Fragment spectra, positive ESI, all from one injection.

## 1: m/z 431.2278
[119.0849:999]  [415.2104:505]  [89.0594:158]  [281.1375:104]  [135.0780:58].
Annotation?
Small ions: 119.0849 C9H11+, 89.0594 C4H9O2+. Often a marker: 89.0594 (polyethylene glycol unit); isomers are possible. No confident formula. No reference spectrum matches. Eluted at 166 s.

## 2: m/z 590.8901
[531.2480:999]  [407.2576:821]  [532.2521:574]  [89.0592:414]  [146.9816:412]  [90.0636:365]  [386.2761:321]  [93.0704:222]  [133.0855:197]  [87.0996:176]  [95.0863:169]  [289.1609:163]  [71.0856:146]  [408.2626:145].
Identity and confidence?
Small ions: 95.0863 C7H11+, 93.0704 C7H9+, 89.0592 C4H9O2+, 71.0856 C5H11+. Often a marker: 89.0592 (polyethylene glycol unit); isomers are possible. No confident formula. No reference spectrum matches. Eluted at 192 s.

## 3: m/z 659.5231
[89.0594:999]  [133.0863:574]  [642.4872:246]  [90.0631:241]  [71.0854:188] [C5H11+]  [134.0884:157]  [85.1005:155] [C6H13+]  [177.1103:131]  [178.1167:130]  [221.1358:129]  [460.2829:120]  [69.0683:105]  [117.0924:97]  [416.2580:80].
Annotation?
Tentative composition C39H72NaO6+. This spectrum alone may not be enough to confirm it. Eluted at 203 s.

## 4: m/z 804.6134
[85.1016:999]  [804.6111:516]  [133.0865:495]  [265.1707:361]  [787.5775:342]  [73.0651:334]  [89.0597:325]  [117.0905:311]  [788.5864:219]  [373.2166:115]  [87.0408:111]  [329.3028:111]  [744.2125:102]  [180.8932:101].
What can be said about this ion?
Losses from the precursor: NH3 to 787.5775. Small ions: 133.0865 C6H13O3+, 89.0597 C4H9O2+, 85.1016 C6H13+, 73.0651 C4H9O+. Often a marker: 133.0865 (polyethylene glycol unit), 89.0597 (polyethylene glycol unit); isomers are possible. No confident formula. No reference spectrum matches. Eluted at 204 s.

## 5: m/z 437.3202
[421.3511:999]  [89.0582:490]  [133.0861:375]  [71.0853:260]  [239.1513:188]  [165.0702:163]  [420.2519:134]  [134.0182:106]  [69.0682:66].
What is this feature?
Small ions: 133.0861 C6H13O3+, 71.0853 C5H11+. Often a marker: 133.0861 (polyethylene glycol unit); isomers are possible. No confident formula. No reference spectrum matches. Eluted at 211 s.

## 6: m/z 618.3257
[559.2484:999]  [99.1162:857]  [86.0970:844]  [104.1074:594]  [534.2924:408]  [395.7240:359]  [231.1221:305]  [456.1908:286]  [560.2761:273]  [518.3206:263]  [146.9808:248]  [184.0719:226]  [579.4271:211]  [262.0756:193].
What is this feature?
Losses from the precursor: C3H9N to 559.2484. Small ions: 104.1074 C5H14NO+, 99.1162 C7H15+, 86.0970 C5H12N+. Often a marker: 104.1074 (choline); isomers are possible. No confident formula. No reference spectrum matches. Eluted at 212 s.

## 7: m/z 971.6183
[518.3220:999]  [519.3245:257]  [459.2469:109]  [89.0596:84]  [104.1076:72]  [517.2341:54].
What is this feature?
Small ions: 104.1076 C5H14NO+, 89.0596 C4H9O2+. No confident formula. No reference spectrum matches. Eluted at 218 s.

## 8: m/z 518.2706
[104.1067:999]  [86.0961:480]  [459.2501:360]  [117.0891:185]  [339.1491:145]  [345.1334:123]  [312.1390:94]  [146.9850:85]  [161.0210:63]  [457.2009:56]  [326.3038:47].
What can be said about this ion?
Small ions: 104.1067 C5H14NO+, 86.0961 C5H12N+. Often a marker: 104.1067 (choline), 86.0961 (leucine or isoleucine immonium); isomers are possible. No confident formula. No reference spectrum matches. Eluted at 225 s.

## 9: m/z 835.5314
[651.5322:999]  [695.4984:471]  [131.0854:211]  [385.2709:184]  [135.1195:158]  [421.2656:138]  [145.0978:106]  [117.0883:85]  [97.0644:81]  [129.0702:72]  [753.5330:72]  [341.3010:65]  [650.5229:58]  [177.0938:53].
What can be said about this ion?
Small ions: 131.0854 C10H11+, 129.0702 C10H9+. No confident formula. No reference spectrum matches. Eluted at 354 s.

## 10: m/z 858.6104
[858.5987:999] [C50H85NO8P+ (precursor)]  [184.0726:617] [C5H15NO4P+]  [675.4789:32].
Annotation?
Ion C50H85NO8P+, likely [M+H]+ of C50H84NO8P; structure open. Eluted at 370 s.

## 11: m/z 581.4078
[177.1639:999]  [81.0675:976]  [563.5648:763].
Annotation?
Tentative composition C32H62KO4S+. This ion alone may not settle the call. Eluted at 409 s.

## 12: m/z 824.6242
[184.0738:999] [C5H15NO4P+]  [824.6125:196] [C47H87NO8P+ (precursor)]  [765.5463:104] [C44H78O8P+]  [185.0786:97]  [121.1012:48] [C9H13+].
Identity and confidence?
Ion C47H87NO8P+, likely [M+H]+ of C47H86NO8P; structure open. Eluted at 412 s.

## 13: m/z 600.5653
[313.2726:999] [C19H37O3+]  [327.2894:847] [C20H39O3+]  [565.5163:489] [C36H69O4+]  [71.0872:207]  [189.1608:195]  [93.0679:191]  [81.0697:170] [C6H9+]  [341.3094:153]  [96.0896:148]  [113.0957:133] [C7H13O+]  [566.5224:130]  [299.2545:123]  [67.0543:116] [C5H7+]  [204.1838:93].
What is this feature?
Tentative composition C36H74NO5+. Eluted at 422 s.

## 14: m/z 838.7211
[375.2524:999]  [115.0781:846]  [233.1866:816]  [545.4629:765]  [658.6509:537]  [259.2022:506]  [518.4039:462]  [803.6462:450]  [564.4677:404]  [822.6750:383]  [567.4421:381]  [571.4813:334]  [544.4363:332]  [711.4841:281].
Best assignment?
Tentative composition C50H96NO8+. Eluted at 440 s.

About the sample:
Instrument: 6560 Q-TOF LC/MS
Study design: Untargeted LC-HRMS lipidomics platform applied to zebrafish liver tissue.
Sample metadata: run type: pooled QC
Project: Lipidomics of zebrafish liver tissues
Repository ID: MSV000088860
